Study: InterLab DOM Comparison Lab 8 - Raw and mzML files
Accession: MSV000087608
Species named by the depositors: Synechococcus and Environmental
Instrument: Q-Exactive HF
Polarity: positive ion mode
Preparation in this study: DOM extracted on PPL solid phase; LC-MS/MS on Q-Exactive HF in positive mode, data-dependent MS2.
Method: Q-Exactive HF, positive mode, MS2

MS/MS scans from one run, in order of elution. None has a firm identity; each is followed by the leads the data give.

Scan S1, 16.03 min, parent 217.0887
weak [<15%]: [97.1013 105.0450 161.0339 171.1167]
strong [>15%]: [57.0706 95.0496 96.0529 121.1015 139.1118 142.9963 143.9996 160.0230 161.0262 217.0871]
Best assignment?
Likely magnesium adduct ion: MgC4H16N3O4Na+.

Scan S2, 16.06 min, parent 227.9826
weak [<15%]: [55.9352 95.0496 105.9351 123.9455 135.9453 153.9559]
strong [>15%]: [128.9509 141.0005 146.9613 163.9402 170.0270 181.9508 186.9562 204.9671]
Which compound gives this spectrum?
Likely inorganic or metal-containing ion.

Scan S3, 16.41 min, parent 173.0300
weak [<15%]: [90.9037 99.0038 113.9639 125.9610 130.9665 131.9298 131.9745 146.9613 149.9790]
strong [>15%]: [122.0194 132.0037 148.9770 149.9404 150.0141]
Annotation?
Likely inorganic or metal-containing ion.

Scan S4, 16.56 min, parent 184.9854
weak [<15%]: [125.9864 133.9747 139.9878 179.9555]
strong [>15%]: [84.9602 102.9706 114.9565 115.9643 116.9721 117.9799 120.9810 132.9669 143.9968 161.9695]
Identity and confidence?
Likely inorganic or metal-containing ion.

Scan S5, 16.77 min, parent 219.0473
weak [<15%]: [53.0393 [C4H5+] 66.9108 90.9481 105.0450 173.0961 190.9623 195.9675 195.9778 201.1277]
strong [>15%]: [95.0496 [C6H7O+] 141.0005 [C6H5O2S+ loss of C6H6] 172.9522 177.9668 219.0474 [precursor]]
Annotation?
Tentatively Diphenylsulfone, O=S(=O)(c1ccccc1)c1ccccc1 (C12H10O2S, [M+H]+).
Possible structures for C12H10O2S [M+H]+ (probability): Diphenylsulfone, O=S(=O)(c1ccccc1)c1ccccc1 67%; something else 33%

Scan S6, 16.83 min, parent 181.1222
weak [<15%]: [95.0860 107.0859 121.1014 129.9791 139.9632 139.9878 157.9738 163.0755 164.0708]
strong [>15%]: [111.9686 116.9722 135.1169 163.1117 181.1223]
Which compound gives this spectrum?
Composition C11H17O2+; not identified further.

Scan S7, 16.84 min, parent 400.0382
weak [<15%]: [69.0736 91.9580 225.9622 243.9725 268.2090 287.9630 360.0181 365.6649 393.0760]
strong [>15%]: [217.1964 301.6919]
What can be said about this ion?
Likely inorganic or metal-containing ion. A better scan would help confirm this.

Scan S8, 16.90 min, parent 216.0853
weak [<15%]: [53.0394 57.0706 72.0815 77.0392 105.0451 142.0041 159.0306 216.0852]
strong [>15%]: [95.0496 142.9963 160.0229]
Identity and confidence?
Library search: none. No confident formula. Losses from the precursor: C4H8 to 160.0229. Small ions: 105.0451 C6H5N2+, 95.0496 C6H7O+.
